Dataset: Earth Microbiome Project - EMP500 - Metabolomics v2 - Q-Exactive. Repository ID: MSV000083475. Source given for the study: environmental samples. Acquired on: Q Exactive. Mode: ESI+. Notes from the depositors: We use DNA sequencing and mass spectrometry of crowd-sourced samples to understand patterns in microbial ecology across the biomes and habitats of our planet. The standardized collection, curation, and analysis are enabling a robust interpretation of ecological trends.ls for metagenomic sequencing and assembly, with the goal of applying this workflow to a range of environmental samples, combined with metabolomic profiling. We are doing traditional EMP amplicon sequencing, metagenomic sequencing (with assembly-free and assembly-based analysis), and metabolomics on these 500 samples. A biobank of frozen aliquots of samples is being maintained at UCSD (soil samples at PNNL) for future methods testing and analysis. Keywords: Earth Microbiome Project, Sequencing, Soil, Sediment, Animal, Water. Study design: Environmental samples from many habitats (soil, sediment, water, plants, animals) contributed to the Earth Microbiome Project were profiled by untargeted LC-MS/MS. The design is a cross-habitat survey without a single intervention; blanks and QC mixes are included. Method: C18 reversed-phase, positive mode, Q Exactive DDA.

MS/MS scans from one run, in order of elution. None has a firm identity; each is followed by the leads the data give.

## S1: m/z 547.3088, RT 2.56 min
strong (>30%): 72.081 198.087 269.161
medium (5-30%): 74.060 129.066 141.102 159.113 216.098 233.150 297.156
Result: Best ion formula, uncertain: C23H43N6O9+. Estimated probability 0.55.
Peaks: 72.081: C4H10N+ | 74.060: C3H8NO+ | 129.066: C5H9N2O2+ | 141.102: C7H13N2O+ | 159.113: C7H15N2O2+ | 198.087: C8H12N3O3+ | 216.098: C8H14N3O4+ | 233.150: C10H21N2O4+ | 269.161: C12H21N4O3+ | 297.156: C13H21N4O4+

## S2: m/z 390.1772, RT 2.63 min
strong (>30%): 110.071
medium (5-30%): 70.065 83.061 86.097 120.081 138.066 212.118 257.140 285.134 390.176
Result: Likely NC(Cc1cnc[nH]1)C(=O)NC(Cc1ccccc1)C(=O)NC(CO)C(=O)O or a close isomer (C18H23N5O5, [M+H]+). Estimated probability 0.80.
Ranked candidates for C18H23N5O5 [M+H]+: 80% NC(Cc1cnc[nH]1)C(=O)NC(Cc1ccccc1)C(=O)NC(CO)C(=O)O | 3% NC(Cc1ccccc1)C(=O)NC(Cc1cnc[nH]1)C(=O)NC(CO)C(=O)O | 17% none of these
Peaks: 70.065: C4H8N+ | 83.061: C4H7N2+ | 86.097: C5H12N+ | 110.071: C5H8N3+ | 120.081: C8H10N+ | 138.066: C6H8N3O+ | 212.118: C13H14N3+ loss of C5H10N2O5 | 257.140: C14H17N4O+ loss of C4H7NO4 | 285.134: C15H17N4O2+ loss of C3H7NO3 | 390.176: precursor

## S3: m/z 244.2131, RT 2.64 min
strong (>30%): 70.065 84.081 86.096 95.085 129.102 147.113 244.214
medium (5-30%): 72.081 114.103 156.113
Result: Candidate ion formulas, none certain: C11H26N5O+ 0.81. The first would be C11H25N5O as [M+H]+. Assuming C11H26N5O+: main product ions: 156.113 C7H14N3O+, 129.102 C6H13N2O+, 114.103 C5H12N3+, 95.085 C7H11+, 86.096 C5H12N+, 84.081 C5H10N+, 72.081 C4H10N+, 70.065 C4H8N+. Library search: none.

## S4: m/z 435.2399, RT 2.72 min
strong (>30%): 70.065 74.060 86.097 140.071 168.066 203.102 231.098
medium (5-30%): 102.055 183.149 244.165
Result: Fragments with one fitting formula: 168.066 C8H10NO3+, 140.071 C7H10NO2+, 102.055 C4H8NO2+, 86.097 C5H12N+, 74.060 C3H8NO+, 70.065 C4H8N+. Commonly read as 86.097 (leucine or isoleucine immonium), 70.065 (proline immonium), though other structures fit. No confident formula. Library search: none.

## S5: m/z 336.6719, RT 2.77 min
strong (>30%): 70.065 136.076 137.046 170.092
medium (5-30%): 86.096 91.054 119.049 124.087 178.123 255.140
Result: Fragments with one fitting formula: 136.076 C8H10NO+, 124.087 C6H10N3+, 91.054 C7H7+, 86.096 C5H12N+, 70.065 C4H8N+. Commonly read as 136.076 (tyrosine immonium), 86.096 (leucine or isoleucine immonium), 70.065 (proline immonium), though other structures fit. No confident formula. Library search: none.

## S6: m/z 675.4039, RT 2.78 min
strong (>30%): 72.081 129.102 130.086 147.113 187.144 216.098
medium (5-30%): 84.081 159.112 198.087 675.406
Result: Fragments with one fitting formula: 159.112 C7H15N2O2+, 147.113 C6H15N2O2+, 130.086 C6H12NO2+, 129.102 C6H13N2O+, 84.081 C5H10N+, 72.081 C4H10N+. Commonly read as 84.081 (lysine or pipecolate immonium), though other structures fit. No confident formula. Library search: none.

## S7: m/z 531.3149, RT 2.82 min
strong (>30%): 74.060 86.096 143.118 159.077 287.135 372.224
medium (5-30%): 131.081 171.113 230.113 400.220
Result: Best ion formula, uncertain: C23H43N6O8+. The call may need more than this one scan. Estimated probability 0.53.
Peaks: 74.060: C3H8NO+ | 86.096: C5H12N+ | 143.118: C7H15N2O+ | 159.077: C6H11N2O3+ | 171.113: C8H15N2O2+ | 230.113: C9H16N3O4+ | 287.135: C11H19N4O5+ | 372.224: C16H30N5O5+ loss of C7H13NO3 | 400.220: C17H30N5O6+ loss of C6H13NO2

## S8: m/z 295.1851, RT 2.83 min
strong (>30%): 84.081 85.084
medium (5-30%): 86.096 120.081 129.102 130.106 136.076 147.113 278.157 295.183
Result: Fragments with one fitting formula: 147.113 C6H15N2O2+, 136.076 C8H10NO+, 129.102 C6H13N2O+, 120.081 C8H10N+, 86.096 C5H12N+, 84.081 C5H10N+. Commonly read as 120.081 (phenylalanine immonium), 86.096 (leucine or isoleucine immonium), 84.081 (lysine or pipecolate immonium), though other structures fit. No confident formula. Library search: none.

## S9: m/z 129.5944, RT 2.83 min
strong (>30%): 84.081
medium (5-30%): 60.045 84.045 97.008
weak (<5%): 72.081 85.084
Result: No confident formula. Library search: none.

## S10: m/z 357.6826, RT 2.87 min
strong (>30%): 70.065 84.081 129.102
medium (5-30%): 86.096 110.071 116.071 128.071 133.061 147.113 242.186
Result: Fragments with one fitting formula: 147.113 C6H15N2O2+, 129.102 C6H13N2O+, 128.071 C6H10NO2+, 116.071 C5H10NO2+, 110.071 C5H8N3+, 86.096 C5H12N+, 84.081 C5H10N+, 70.065 C4H8N+. Commonly read as 110.071 (histidine immonium), 86.096 (leucine or isoleucine immonium), 84.081 (lysine or pipecolate immonium), though other structures fit. No confident formula. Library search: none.

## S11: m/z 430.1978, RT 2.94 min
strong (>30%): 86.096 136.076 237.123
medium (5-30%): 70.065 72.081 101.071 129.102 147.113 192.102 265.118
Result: Likely Thr-Tyr-Phe, CC(O)C(N)C(=O)NC(Cc1ccc(O)cc1)C(=O)NC(Cc1ccccc1)C(=O)O or a close isomer (C22H27N3O6, [M+H]+). Estimated probability 0.71.
Ranked candidates for C22H27N3O6 [M+H]+: 71% Thr-Tyr-Phe, CC(O)C(N)C(=O)NC(Cc1ccc(O)cc1)C(=O)NC(Cc1ccccc1)C(=O)O | 29% none of these
Peaks: 70.065: C4H8N+ | 72.081: C4H10N+ | 86.096: C5H12N+ | 101.071: C4H9N2O+ | 129.102: C6H13N2O+ | 136.076: C8H10NO+ | 147.113: C6H15N2O2+ | 192.102: C11H14NO2+ | 237.123: C12H17N2O3+ loss of C10H11NO3 | 265.118: C13H17N2O4+ loss of C9H11NO2

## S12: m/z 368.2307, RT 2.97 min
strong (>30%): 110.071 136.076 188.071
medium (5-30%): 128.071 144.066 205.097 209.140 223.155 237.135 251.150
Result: Fragments with one fitting formula: 144.066 C6H10NO3+, 136.076 C8H10NO+, 128.071 C6H10NO2+, 110.071 C5H8N3+. Commonly read as 136.076 (tyrosine immonium), 110.071 (histidine immonium), though other structures fit. No confident formula. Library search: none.

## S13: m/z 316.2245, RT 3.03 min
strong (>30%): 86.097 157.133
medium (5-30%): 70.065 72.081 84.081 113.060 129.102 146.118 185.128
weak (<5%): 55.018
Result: Tentatively Ala-Leu-Ile, CCC(C)C(NC(=O)C(CC(C)C)NC(=O)C(C)N)C(=O)O or a related isomer (C15H29N3O4, [M+H]+). Estimated probability 0.51.
Peaks: 55.018: C3H3O+ | 70.065: C4H8N+ | 72.081: C4H10N+ | 84.081: C5H10N+ | 86.097: C5H12N+ | 113.060: C6H9O2+ | 129.102: C6H13N2O+ loss of C9H17NO3 | 146.118: C7H16NO2+ loss of C8H14N2O2 | 157.133: C8H17N2O+ loss of C7H13NO3 | 185.128: C9H17N2O2+ loss of C6H13NO2

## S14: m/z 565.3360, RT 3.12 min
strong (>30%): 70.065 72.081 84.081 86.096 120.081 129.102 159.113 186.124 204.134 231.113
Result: Fragments with one fitting formula: 159.113 C7H15N2O2+, 129.102 C6H13N2O+, 120.081 C8H10N+, 86.096 C5H12N+, 84.081 C5H10N+, 72.081 C4H10N+, 70.065 C4H8N+. Commonly read as 120.081 (phenylalanine immonium), 86.096 (leucine or isoleucine immonium), 84.081 (lysine or pipecolate immonium), though other structures fit. No confident formula. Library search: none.

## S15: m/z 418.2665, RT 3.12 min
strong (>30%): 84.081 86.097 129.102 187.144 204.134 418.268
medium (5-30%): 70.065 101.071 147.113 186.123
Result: Candidate ion formulas, none certain: C18H36N5O6+ 0.82. The first would be C18H35N5O6 as [M+H]+. Assuming C18H36N5O6+: fragment formulas: 204.134 C8H18N3O3+, 187.144 C9H19N2O2+, 186.123 C8H16N3O2+, 147.113 C6H15N2O2+, 129.102 C6H13N2O+, 101.071 C4H9N2O+, 86.097 C5H12N+, 84.081 C5H10N+, 70.065 C4H8N+. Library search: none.

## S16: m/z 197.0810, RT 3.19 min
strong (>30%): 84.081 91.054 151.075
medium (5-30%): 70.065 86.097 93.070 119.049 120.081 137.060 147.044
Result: Losses from the precursor: CH2O2 to 151.075, C2H4O2 to 137.060. Fragments with one fitting formula: 151.075 C9H11O2+, 137.060 C8H9O2+, 120.081 C8H10N+, 93.070 C7H9+, 91.054 C7H7+. Commonly read as 120.081 (phenylalanine immonium), 91.054 (benzyl or tropylium), though other structures fit. No confident formula. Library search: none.

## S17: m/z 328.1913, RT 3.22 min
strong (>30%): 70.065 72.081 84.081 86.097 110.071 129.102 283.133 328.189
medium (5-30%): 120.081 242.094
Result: Losses from the precursor: C2H7N to 283.133. Candidate ion formulas, none certain: C20H26NO3+ 0.63. The first would be C20H25NO3 as [M+H]+. Assuming C20H26NO3+: main product ions: 283.133 C18H19O3+, 120.081 C8H10N+, 86.097 C5H12N+, 84.081 C5H10N+, 72.081 C4H10N+, 70.065 C4H8N+. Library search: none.

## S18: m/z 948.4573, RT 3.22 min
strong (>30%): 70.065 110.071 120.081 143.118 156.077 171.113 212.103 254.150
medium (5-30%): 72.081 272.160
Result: Fragments with one fitting formula: 171.113 C8H15N2O2+, 156.077 C6H10N3O2+, 143.118 C7H15N2O+, 120.081 C8H10N+, 110.071 C5H8N3+, 72.081 C4H10N+, 70.065 C4H8N+. Commonly read as 120.081 (phenylalanine immonium), 110.071 (histidine immonium), 70.065 (proline immonium), though other structures fit. No confident formula. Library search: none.

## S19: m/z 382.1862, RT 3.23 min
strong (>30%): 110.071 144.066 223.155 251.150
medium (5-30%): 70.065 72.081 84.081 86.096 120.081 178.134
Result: Fragments with one fitting formula: 144.066 C6H10NO3+, 120.081 C8H10N+, 110.071 C5H8N3+, 86.096 C5H12N+, 84.081 C5H10N+, 72.081 C4H10N+, 70.065 C4H8N+. Commonly read as 110.071 (histidine immonium), 86.096 (leucine or isoleucine immonium), 70.065 (proline immonium), though other structures fit. No confident formula. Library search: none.

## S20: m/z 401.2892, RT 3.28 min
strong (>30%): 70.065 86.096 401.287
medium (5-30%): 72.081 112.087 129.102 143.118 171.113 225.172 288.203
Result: Tentatively Arg-Ile-Leu, CCC(C)C(NC(=O)C(N)CCCN=C(N)N)C(=O)NC(CC(C)C)C(=O)O or a related isomer (C18H36N6O4, [M+H]+). Estimated probability 0.50.
Peaks: 70.065: C4H8N+ | 72.081: C4H10N+ | 86.096: C5H12N+ | 112.087: C5H10N3+ | 129.102: C6H13N2O+ | 143.118: C7H15N2O+ | 171.113: C8H15N2O2+ | 288.203: C12H26N5O3+ loss of C6H11NO | 401.287: precursor

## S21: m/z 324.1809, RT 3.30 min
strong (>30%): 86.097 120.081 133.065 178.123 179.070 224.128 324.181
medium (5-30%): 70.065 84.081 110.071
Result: C17H26NO5+; most likely C17H25NO5 as [M+H]+. No structure assigned. Estimated probability 0.80.
Peaks: 70.065: C4H8N+ | 84.081: C5H10N+ | 86.097: C5H12N+ | 120.081: C8H10N+ | 133.065: C9H9O+ loss of C8H17NO4 | 178.123: C11H16NO+ loss of C6H10O4 | 179.070: C10H11O3+ loss of C7H15NO2 | 224.128: C12H18NO3+ loss of C5H8O2 | 324.181: precursor

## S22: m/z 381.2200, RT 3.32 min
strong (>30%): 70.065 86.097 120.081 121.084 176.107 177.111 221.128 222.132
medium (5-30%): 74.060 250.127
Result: Fragments with one fitting formula: 120.081 C8H10N+, 86.097 C5H12N+, 74.060 C3H8NO+, 70.065 C4H8N+. Commonly read as 120.081 (phenylalanine immonium), 86.097 (leucine or isoleucine immonium), 70.065 (proline immonium), though other structures fit. No confident formula. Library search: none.

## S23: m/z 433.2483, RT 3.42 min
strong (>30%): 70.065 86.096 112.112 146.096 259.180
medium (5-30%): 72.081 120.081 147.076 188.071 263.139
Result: Candidate ion formulas, none certain: C27H33N2O3+ 0.70. The first would be C27H32N2O3 as [M+H]+. Assuming C27H33N2O3+: fragments: 263.139 C14H19N2O3+, 259.180 C16H23N2O+, 188.071 C11H10NO2+, 147.076 C5H11N2O3+, 146.096 C10H12N+, 120.081 C8H10N+, 112.112 C7H14N+, 86.096 C5H12N+, 72.081 C4H10N+, 70.065 C4H8N+. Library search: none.

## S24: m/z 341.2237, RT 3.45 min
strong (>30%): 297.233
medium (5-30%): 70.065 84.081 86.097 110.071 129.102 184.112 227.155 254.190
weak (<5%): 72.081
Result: Fragments with one fitting formula: 129.102 C6H13N2O+, 110.071 C5H8N3+, 86.097 C5H12N+, 84.081 C5H10N+, 70.065 C4H8N+. No confident formula. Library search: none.

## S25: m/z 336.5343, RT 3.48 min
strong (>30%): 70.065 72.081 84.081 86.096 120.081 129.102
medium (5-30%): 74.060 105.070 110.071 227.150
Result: Fragments with one fitting formula: 129.102 C6H13N2O+, 120.081 C8H10N+, 110.071 C5H8N3+, 105.070 C8H9+, 86.096 C5H12N+, 84.081 C5H10N+, 74.060 C3H8NO+, 72.081 C4H10N+, 70.065 C4H8N+. Commonly read as 120.081 (phenylalanine immonium), 110.071 (histidine immonium), 86.096 (leucine or isoleucine immonium), though other structures fit. No confident formula. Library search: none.

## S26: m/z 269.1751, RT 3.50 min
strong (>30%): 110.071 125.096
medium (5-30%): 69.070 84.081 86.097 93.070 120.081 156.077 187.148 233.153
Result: Losses from the precursor: 2 H2O to 233.153. Fragments with one fitting formula: 125.096 C8H13O+, 120.081 C8H10N+, 110.071 C5H8N3+, 93.070 C7H9+, 86.097 C5H12N+, 84.081 C5H10N+, 69.070 C5H9+. Commonly read as 120.081 (phenylalanine immonium), 110.071 (histidine immonium), 86.097 (leucine or isoleucine immonium), though other structures fit. No confident formula. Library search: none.

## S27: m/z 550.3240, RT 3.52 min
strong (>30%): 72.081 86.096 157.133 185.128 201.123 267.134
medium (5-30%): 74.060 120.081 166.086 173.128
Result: C27H44N5O7+; most likely C27H43N5O7 as [M+H]+. No structure assigned. Estimated probability 0.73.
Peaks: 72.081: C4H10N+ | 74.060: C3H8NO+ | 86.096: C5H12N+ | 120.081: C8H10N+ | 157.133: C8H17N2O+ | 166.086: C9H12NO2+ | 173.128: C8H17N2O2+ | 185.128: C9H17N2O2+ | 201.123: C9H17N2O3+ | 267.134: C13H19N2O4+

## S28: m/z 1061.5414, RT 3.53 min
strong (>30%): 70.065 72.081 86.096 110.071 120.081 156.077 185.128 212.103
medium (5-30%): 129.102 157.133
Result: Fragments with one fitting formula: 157.133 C8H17N2O+, 156.077 C6H10N3O2+, 129.102 C6H13N2O+, 120.081 C8H10N+, 110.071 C5H8N3+, 86.096 C5H12N+, 72.081 C4H10N+, 70.065 C4H8N+. Commonly read as 120.081 (phenylalanine immonium), 110.071 (histidine immonium), 86.096 (leucine or isoleucine immonium), though other structures fit. No confident formula. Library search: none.

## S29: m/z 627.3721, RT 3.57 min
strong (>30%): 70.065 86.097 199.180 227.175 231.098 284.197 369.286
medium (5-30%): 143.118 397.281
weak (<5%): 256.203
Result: Fragments with one fitting formula: 143.118 C7H15N2O+, 86.097 C5H12N+, 70.065 C4H8N+. Commonly read as 86.097 (leucine or isoleucine immonium), 70.065 (proline immonium), though other structures fit. Candidate ion formulas, none certain: C29H51N6O9+ 0.28. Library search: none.

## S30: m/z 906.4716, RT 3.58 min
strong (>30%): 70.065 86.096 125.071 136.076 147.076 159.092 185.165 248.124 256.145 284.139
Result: Tentatively CCC(C)C(N)C(=O)NC(C(=O)NC(Cc1ccc(O)cc1)C(=O)N1CCCC1C(=O)NC(Cc1c[nH]c2ccccc12)C(=O)NC(C(=O)NC(CCC(N)=O)C(=O)O)C(C)O)C(C)C or a related isomer (C45H63N9O11, [M+H]+). Estimated probability 0.52.
Ranked candidates for C45H63N9O11 [M+H]+: 28% CCC(C)C(N)C(=O)NC(C(=O)NC(Cc1ccc(O)cc1)C(=O)N1CCCC1C(=O)NC(Cc1c[nH]c2ccccc12)C(=O)NC(C(=O)NC(CCC(N)=O)C(=O)O)C(C)O)C(C)C | 6% CC(C)CC(N)C(=O)NC(C(=O)NC(Cc1ccc(O)cc1)C(=O)N1CCCC1C(=O)NC(Cc1c[nH]c2ccccc12)C(=O)NC(C(=O)NC(CCC(N)=O)C(=O)O)C(C)O)C(C)C (in silico) | 66% none of these
Peaks: 70.065: C4H8N+ | 86.096: C5H12N+ | 125.071: C6H9N2O+ | 136.076: C8H10NO+ | 147.076: C5H11N2O3+ | 159.092: C10H11N2+ | 185.165: C10H21N2O+ | 248.124: C9H18N3O5+ | 256.145: C15H18N3O+ | 284.139: C16H18N3O2+

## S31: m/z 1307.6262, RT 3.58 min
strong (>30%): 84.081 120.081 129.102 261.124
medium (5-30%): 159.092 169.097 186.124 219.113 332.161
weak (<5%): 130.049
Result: Fragments with one fitting formula: 169.097 C8H13N2O2+, 159.092 C10H11N2+, 129.102 C6H13N2O+, 120.081 C8H10N+, 84.081 C5H10N+. Commonly read as 120.081 (phenylalanine immonium), 84.081 (lysine or pipecolate immonium), though other structures fit. No confident formula. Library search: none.

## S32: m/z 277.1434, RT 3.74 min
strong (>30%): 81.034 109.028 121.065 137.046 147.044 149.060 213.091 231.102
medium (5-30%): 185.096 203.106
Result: Losses from the precursor: C2H6O to 231.102. Fragments with one fitting formula: 121.065 C8H9O+, 109.028 C6H5O2+, 81.034 C5H5O+. No confident formula. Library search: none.

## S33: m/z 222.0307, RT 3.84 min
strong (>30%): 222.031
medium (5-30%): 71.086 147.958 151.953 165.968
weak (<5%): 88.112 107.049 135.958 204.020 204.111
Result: Losses from the precursor: H2O to 204.020, C4H8 to 165.968. Fragments with one fitting formula: 107.049 C7H7O+. No confident formula. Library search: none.

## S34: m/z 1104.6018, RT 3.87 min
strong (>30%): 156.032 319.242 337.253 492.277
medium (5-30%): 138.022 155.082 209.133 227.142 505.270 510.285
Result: Fragments with one fitting formula: 155.082 C7H11N2O2+. No confident formula. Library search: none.
